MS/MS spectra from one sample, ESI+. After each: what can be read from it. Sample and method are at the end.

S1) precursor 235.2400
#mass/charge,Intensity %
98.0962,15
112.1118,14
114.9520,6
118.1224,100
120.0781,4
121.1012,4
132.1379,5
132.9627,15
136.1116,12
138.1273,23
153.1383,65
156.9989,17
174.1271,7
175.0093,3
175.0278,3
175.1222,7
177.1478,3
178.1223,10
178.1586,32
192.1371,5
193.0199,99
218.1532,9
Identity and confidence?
The ion at 118.1224 would be the monomer if this is a proton-bound dimer. No confident formula. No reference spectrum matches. It comes off at 5094 s.

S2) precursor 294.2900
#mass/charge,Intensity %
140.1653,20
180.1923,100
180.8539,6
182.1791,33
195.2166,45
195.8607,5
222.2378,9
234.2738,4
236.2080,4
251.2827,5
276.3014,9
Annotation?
The ion is C18H36N3+. A better scan would help confirm this. Some main peaks are unassigned, so the spectrum may be mixed. It comes off at 5103 s.

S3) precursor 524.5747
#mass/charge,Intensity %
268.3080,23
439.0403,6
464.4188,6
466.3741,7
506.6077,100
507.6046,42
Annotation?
Best ion formula, uncertain: C35H74NO+. It comes off at 5109 s.

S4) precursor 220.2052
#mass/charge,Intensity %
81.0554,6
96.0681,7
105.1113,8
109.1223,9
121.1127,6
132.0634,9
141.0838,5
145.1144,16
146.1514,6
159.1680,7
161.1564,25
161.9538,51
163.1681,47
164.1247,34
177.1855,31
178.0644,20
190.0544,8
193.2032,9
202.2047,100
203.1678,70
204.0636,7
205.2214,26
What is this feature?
Best ion formula, uncertain: C15H26N+. A better scan would help confirm this. Some main peaks are unassigned, so the spectrum may be mixed. It comes off at 5124 s.

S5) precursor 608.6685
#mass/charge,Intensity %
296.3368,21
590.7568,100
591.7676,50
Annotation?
Best ion formula, uncertain: C41H86NO+. It comes off at 5164 s.

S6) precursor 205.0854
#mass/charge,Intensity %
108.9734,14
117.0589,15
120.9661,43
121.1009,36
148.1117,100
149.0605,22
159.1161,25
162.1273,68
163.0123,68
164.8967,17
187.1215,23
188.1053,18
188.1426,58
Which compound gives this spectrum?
No confident formula. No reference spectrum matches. It comes off at 5164 s.

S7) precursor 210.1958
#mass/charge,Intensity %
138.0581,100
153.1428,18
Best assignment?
The ion is C12H24N3+. A better scan would help confirm this. Some main peaks are unassigned, so the spectrum may be mixed. It comes off at 5176 s.

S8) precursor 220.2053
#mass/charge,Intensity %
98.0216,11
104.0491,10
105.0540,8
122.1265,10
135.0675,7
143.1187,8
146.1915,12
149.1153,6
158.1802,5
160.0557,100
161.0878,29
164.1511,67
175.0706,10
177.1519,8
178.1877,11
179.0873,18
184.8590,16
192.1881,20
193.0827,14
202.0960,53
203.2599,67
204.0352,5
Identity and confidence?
No confident formula. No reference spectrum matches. It comes off at 5188 s.

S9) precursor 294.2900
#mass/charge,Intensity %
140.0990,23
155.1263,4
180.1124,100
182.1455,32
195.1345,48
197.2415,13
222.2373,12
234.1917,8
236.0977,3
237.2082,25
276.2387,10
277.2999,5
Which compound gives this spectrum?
The ion is C18H36N3+. A better scan would help confirm this. Some main peaks are unassigned, so the spectrum may be mixed. It comes off at 5211 s.

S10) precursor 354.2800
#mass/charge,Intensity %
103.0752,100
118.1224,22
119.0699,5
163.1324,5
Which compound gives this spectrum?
Small ions: 163.1324 C8H19O3+, 119.0699 C5H11O3+, 118.1224 C6H16NO+. No confident formula. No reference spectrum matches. It comes off at 5213 s.

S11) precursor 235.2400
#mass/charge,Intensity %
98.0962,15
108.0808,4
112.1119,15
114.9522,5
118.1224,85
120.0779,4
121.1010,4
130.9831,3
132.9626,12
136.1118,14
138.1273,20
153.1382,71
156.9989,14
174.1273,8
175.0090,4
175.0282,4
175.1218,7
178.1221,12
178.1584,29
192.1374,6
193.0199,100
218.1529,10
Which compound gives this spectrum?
The ion at 118.1224 would be the monomer if this is a proton-bound dimer. No confident formula. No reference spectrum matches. It comes off at 5221 s.

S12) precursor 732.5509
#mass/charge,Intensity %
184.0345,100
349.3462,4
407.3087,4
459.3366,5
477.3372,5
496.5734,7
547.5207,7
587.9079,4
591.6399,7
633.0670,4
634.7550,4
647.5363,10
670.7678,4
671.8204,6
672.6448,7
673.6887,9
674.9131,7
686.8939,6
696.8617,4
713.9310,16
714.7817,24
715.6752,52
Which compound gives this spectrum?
Best ion formula, uncertain: C40H79NO8P+. It comes off at 5226 s.

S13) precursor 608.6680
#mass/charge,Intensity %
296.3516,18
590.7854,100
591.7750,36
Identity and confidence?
Reads as inorganic or metal-containing ion. A better scan would help confirm this. Confidence 0.78. It comes off at 5228 s.

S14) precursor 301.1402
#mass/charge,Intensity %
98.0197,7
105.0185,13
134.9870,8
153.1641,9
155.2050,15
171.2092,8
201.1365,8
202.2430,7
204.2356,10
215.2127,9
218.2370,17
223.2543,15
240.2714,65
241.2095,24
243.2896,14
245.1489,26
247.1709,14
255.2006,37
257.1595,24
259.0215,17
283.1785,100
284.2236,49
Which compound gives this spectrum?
Small ions: 105.0185 C3H5O4+. No confident formula. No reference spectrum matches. It comes off at 5234 s.

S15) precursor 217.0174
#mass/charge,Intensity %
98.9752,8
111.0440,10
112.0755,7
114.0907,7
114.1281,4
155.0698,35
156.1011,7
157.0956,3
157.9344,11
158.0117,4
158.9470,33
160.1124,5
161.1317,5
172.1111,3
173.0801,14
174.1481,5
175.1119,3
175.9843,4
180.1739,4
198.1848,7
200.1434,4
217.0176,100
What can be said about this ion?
No confident formula. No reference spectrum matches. It comes off at 5250 s.

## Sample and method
Species: Homo sapiens
Mass spectrometer: LTQ Orbitrap Velos
Run details: material: primary human airway epithelial cells; treatment: mock infection; time: 48 h; method: lipidomics LC-MS/MS positive mode, HSS T3 column, LTQ Orbitrap Velos
Project: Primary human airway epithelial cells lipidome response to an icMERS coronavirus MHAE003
